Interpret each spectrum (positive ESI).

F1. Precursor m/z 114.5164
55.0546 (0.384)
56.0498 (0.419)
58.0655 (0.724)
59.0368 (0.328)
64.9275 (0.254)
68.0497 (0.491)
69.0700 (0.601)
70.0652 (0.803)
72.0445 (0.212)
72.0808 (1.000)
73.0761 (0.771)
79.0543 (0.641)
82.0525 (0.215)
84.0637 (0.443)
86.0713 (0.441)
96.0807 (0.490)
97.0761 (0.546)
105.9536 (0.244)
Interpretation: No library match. Formula: undetermined. Observed at 272 s.

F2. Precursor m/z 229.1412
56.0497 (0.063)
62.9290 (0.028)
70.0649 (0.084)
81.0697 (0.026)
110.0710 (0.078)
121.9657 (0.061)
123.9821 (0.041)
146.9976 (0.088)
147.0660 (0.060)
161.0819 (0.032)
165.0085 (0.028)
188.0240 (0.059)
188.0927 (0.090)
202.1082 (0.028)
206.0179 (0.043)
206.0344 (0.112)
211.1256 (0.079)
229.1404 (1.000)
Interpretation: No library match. Formula: undetermined. Low-mass fragments fit 110.0710 C5H8N3+, 70.0649 C4H8N+, 56.0497 C3H6N+. Possible markers: 110.0710 (histidine immonium), 70.0649 (proline immonium). Observed at 236 s.

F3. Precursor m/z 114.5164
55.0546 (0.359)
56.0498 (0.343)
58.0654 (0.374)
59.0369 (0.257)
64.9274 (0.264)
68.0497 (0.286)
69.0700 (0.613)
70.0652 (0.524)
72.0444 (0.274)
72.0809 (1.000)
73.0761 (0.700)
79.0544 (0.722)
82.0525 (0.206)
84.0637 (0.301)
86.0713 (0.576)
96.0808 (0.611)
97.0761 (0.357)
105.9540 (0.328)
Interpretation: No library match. Formula: undetermined. Observed at 239 s.

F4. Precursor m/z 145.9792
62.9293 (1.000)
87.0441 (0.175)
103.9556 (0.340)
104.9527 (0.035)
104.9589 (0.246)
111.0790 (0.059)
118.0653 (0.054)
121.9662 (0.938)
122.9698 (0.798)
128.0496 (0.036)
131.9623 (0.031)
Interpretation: Likely inorganic or metal-containing ion. Observed at 252 s.

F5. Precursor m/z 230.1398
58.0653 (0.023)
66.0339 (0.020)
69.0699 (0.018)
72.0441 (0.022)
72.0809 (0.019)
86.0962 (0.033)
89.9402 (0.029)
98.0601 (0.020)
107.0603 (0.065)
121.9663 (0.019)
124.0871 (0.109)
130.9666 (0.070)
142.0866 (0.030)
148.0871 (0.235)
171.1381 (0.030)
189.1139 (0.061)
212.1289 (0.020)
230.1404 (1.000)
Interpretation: Tentative composition C12H16N5+. A better scan would help confirm this. Observed at 215 s.
Peak formulas, by exact mass: 58.0653: C3H8N+; 66.0339: C4H4N+; 69.0699: C5H9+; 72.0809: C4H10N+; 86.0962: C5H12N+; 107.0603: C6H7N2+; 124.0871: C6H10N3+; 148.0871: C8H10N3+ (loss of C4H6N2); 189.1139: C10H13N4+ (loss of C2H3N); 230.1404: precursor

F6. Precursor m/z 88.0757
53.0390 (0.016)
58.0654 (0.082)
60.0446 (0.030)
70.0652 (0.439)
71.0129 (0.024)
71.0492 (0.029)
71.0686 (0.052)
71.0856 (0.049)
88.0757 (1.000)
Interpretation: C4H10NO+; most likely C4H9NO as [M+H]+. No structure assigned. A better scan would help confirm this. Observed at 223 s.
Peak formulas, by exact mass: 58.0654: C3H8N+ (loss of CH2O); 60.0446: C2H6NO+ (loss of C2H4); 70.0652: C4H8N+ (loss of H2O); 71.0492: C4H7O+ (loss of NH3); 88.0757: precursor
Possible structures for C4H9NO [M+H]+ (probability): 2-(1-Aziridinyl)ethanol, OCCN1CC1 8%; pyrrolidin-3-ol, OC1CCNC1 4%; not listed 88%

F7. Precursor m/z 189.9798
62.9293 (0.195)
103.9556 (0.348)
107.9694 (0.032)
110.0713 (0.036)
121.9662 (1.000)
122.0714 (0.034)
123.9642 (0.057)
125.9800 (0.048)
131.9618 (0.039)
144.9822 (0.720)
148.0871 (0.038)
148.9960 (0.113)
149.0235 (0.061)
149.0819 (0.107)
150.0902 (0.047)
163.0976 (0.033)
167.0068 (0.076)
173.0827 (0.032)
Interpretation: Likely inorganic or metal-containing ion. A better scan would help confirm this. Observed at 244 s.

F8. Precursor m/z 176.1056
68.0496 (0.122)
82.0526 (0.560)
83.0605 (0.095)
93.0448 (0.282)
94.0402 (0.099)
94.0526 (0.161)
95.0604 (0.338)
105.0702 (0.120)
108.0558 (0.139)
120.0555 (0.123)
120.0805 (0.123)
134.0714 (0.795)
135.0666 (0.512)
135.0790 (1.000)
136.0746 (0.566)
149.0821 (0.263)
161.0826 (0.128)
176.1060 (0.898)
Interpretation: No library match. Formula: undetermined. Low-mass fragments fit 161.0826 C8H9N4+, 149.0821 C7H9N4+, 135.0666 C6H7N4+, 134.0714 C7H8N3+, 120.0805 C8H10N+, 120.0555 C6H6N3+, 108.0558 C5H6N3+, 105.0702 C8H9+, 68.0496 C4H6N+. Observed at 243 s.

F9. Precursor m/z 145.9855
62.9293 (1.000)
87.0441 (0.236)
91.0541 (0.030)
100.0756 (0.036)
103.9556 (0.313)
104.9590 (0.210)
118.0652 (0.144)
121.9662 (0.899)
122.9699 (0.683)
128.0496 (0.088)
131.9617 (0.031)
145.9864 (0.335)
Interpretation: Likely inorganic or metal-containing ion. Observed at 213 s.

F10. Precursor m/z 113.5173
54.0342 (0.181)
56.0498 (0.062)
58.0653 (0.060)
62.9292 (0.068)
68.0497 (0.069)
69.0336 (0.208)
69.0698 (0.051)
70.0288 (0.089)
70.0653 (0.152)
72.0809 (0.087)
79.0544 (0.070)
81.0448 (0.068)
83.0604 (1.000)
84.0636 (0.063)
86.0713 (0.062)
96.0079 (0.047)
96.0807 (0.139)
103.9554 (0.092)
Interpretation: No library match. Formula: undetermined. Observed at 260 s.

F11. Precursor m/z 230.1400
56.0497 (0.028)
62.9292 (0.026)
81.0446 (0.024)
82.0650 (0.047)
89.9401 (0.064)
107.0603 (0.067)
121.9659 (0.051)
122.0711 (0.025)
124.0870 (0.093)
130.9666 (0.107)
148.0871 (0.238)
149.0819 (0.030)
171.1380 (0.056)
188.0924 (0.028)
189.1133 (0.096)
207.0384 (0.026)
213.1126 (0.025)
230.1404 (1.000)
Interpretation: Tentative composition C12H16N5+. Observed at 292 s.
Peak formulas, by exact mass: 56.0497: C3H6N+; 81.0446: C4H5N2+; 82.0650: C5H8N+; 107.0603: C6H7N2+; 122.0711: C6H8N3+; 124.0870: C6H10N3+; 148.0871: C8H10N3+ (loss of C4H6N2); 149.0819: C7H9N4+ (loss of C5H7N); 188.0924: C9H10N5+ (loss of C3H6); 189.1133: C10H13N4+ (loss of C2H3N); 230.1404: precursor

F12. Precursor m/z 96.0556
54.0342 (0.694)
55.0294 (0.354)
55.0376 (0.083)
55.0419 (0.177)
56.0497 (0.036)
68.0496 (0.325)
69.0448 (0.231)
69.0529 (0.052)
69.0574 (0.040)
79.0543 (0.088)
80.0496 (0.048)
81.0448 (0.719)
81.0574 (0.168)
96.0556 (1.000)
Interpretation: Tentative composition C4H6N3+. Observed at 298 s.
Peak formulas, by exact mass: 54.0342: C3H4N+ (loss of CH2N2); 55.0294: C2H3N2+ (loss of C2H3N); 56.0497: C3H6N+ (loss of CN2); 69.0448: C3H5N2+ (loss of HCN); 96.0556: precursor
Possible structures for C4H5N3 [M+H]+ (probability): 2-aminopyrimidine, Nc1ncccn1 14%; not listed 86%

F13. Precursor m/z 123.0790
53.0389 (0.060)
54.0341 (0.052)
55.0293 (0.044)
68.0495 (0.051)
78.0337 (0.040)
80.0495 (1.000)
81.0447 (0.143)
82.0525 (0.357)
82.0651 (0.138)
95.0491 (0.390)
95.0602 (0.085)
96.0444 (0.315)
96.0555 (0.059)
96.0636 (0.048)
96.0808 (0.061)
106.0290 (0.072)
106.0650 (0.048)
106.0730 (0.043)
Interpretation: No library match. Formula: undetermined. Low-mass fragments fit 96.0555 C4H6N3+, 95.0602 C5H7N2+, 95.0491 C6H7O+, 82.0651 C5H8N+, 81.0447 C4H5N2+, 80.0495 C5H6N+, 68.0495 C4H6N+, 54.0341 C3H4N+, 53.0389 C4H5+. Observed at 253 s.

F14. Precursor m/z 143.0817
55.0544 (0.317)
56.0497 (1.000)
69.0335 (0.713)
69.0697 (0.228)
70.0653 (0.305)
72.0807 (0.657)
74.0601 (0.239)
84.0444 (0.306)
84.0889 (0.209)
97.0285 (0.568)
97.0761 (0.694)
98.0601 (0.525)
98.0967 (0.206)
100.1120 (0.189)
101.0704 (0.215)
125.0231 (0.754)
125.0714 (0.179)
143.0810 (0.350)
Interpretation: C6H11N2O2+; most likely C6H10N2O2 as [M+H]+. No structure assigned. Observed at 259 s.
Peak formulas, by exact mass: 55.0544: C4H7+ (loss of C2H4N2O2); 56.0497: C3H6N+ (loss of C3H5NO2); 69.0335: C4H5O+ (loss of C2H6N2O); 69.0697: C5H9+ (loss of CH2N2O2); 70.0653: C4H8N+ (loss of C2H3NO2); 72.0807: C4H10N+ (loss of C2HNO2); 74.0601: C3H8NO+ (loss of C3H3NO); 84.0444: C4H6NO+ (loss of C2H5NO); 97.0285: C5H5O2+ (loss of CH6N2); 97.0761: C5H9N2+ (loss of CH2O2); 98.0601: C5H8NO+ (loss of CH3NO); 101.0704: C4H9N2O+ (loss of C2H2O); 125.0714: C6H9N2O+ (loss of H2O); 143.0810: precursor
Possible structures (probability): N-(1-acetamidoethenyl)acetamide, C=C(NC(C)=O)NC(C)=O as [M+H]+ 6%; 2-acetamido-4-aminobutanoic acid, CC(=O)NC(CCN)C(=O)O as [M+H-H2O]+ 4%; 2-acetamidobut-2-enamide, CC=C(NC(C)=O)C(N)=O as [M+H]+ 3%; not listed 87%

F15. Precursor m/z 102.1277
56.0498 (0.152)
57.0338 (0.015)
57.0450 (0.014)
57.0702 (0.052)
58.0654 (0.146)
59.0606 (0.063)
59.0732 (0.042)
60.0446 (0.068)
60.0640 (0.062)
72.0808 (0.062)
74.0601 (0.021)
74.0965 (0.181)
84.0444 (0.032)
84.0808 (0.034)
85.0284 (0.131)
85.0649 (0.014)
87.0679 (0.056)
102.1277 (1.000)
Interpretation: Tentatively Triethylamine, CCN(CC)CC (C6H15N, [M+H]+). Observed at 273 s.

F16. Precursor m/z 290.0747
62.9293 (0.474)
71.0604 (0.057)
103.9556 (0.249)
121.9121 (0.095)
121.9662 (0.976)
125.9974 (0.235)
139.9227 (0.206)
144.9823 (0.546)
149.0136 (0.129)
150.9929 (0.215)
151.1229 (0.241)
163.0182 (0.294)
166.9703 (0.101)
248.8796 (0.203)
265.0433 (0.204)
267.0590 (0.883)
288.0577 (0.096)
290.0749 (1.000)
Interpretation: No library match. Formula: undetermined. Low-mass fragments fit 71.0604 C3H7N2+. Observed at 248 s.

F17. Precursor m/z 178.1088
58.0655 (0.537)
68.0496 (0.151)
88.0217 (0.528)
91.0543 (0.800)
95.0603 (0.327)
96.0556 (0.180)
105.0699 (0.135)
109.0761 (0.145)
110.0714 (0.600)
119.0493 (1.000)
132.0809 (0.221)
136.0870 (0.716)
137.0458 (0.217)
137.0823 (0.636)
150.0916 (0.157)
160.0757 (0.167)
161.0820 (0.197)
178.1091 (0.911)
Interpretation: Composition C8H12N5+; not identified further. Observed at 217 s.
Peak formulas, by exact mass: 58.0655: C3H8N+; 68.0496: C4H6N+; 95.0603: C5H7N2+ (loss of C3H5N3); 96.0556: C4H6N3+ (loss of C4H6N2); 109.0761: C6H9N2+ (loss of C2H3N3); 110.0714: C5H8N3+ (loss of C3H4N2); 136.0870: C7H10N3+ (loss of CH2N2); 137.0823: C6H9N4+ (loss of C2H3N); 161.0820: C8H9N4+ (loss of NH3); 178.1091: precursor

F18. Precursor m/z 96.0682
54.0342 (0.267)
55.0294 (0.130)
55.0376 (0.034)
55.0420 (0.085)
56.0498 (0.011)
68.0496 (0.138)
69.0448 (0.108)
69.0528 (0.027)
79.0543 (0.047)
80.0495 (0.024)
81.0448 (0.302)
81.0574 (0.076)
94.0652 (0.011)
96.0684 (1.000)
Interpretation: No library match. Formula: undetermined. Low-mass fragments fit 81.0448 C4H5N2+, 80.0495 C5H6N+, 69.0448 C3H5N2+, 68.0496 C4H6N+, 55.0294 C2H3N2+, 54.0342 C3H4N+. Observed at 261 s.

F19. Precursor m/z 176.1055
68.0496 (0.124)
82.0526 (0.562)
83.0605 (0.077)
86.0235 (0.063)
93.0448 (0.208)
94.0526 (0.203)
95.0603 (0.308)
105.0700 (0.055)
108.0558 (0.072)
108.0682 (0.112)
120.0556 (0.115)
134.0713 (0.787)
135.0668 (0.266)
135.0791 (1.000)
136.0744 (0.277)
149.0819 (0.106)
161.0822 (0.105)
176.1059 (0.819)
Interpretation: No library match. Formula: undetermined. Low-mass fragments fit 161.0822 C8H9N4+, 149.0819 C7H9N4+, 135.0668 C6H7N4+, 134.0713 C7H8N3+, 120.0556 C6H6N3+, 108.0558 C5H6N3+, 105.0700 C8H9+, 68.0496 C4H6N+. Observed at 273 s.

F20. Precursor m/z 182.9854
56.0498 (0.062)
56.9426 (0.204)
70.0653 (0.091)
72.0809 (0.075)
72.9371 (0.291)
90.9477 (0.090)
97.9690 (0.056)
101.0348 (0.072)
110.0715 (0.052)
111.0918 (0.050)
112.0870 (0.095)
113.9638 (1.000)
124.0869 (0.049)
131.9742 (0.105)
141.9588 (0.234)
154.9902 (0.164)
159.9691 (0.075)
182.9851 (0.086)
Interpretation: Likely inorganic or metal-containing ion. Observed at 221 s.

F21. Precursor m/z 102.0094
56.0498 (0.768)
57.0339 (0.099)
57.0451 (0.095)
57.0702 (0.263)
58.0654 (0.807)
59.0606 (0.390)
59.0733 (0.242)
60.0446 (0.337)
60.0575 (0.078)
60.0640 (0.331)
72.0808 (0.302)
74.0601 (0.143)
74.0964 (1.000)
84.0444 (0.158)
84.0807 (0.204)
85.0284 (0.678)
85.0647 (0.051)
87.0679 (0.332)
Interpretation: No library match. Formula: undetermined. Observed at 251 s.

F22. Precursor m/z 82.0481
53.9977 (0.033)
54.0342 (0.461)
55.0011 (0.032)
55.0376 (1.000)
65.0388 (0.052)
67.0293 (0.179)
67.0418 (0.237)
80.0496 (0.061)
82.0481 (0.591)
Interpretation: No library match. Formula: undetermined. Neutral losses: HCN to 55.0376. Observed at 285 s.

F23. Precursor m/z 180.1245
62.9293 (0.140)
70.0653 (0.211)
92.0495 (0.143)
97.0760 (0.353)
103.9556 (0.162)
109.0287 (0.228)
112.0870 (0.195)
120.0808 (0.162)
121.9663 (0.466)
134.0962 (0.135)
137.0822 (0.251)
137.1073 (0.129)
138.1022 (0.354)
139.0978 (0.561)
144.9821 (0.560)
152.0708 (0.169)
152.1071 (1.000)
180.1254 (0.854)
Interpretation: Composition C8H14N5+; not identified further. Observed at 216 s.

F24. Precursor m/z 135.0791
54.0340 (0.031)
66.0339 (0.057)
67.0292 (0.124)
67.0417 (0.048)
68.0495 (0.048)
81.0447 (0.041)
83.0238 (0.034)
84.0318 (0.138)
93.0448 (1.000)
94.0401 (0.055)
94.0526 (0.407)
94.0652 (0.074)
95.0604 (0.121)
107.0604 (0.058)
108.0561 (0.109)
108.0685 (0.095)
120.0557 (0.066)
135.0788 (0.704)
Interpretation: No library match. Formula: undetermined. Low-mass fragments fit 120.0557 C6H6N3+, 108.0561 C5H6N3+, 107.0604 C6H7N2+, 95.0604 C5H7N2+, 94.0652 C6H8N+, 94.0401 C4H4N3+, 93.0448 C5H5N2+, 67.0292 C3H3N2+, 66.0339 C4H4N+. Observed at 303 s.

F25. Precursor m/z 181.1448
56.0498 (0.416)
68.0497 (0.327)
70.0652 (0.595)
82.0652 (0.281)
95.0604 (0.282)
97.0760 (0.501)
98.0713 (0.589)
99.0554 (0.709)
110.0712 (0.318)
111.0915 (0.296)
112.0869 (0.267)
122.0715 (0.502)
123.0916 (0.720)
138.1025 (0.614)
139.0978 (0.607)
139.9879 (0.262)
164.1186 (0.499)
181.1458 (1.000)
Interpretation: Tentative composition C9H17N4+. Observed at 253 s.
Peak formulas, by exact mass: 56.0498: C3H6N+; 68.0497: C4H6N+; 70.0652: C4H8N+; 82.0652: C5H8N+ (loss of C4H9N3); 95.0604: C5H7N2+ (loss of C4H10N2); 97.0760: C5H9N2+ (loss of C4H8N2); 98.0713: C4H8N3+ (loss of C5H9N); 110.0712: C5H8N3+ (loss of C4H9N); 111.0915: C6H11N2+ (loss of C3H6N2); 112.0869: C5H10N3+ (loss of C4H7N); 122.0715: C6H8N3+ (loss of C3H9N); 123.0916: C7H11N2+ (loss of C2H6N2); 138.1025: C7H12N3+ (loss of C2H5N); 139.0978: C6H11N4+ (loss of C3H6); 164.1186: C9H14N3+ (loss of NH3); 181.1458: precursor

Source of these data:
MS platform: Q Exactive
Study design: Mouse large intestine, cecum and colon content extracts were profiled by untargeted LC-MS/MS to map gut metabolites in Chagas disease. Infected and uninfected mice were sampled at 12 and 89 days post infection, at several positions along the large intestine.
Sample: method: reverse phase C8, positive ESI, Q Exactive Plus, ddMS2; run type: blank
Title: Mice GIMap Large-Intestine Positive
Repository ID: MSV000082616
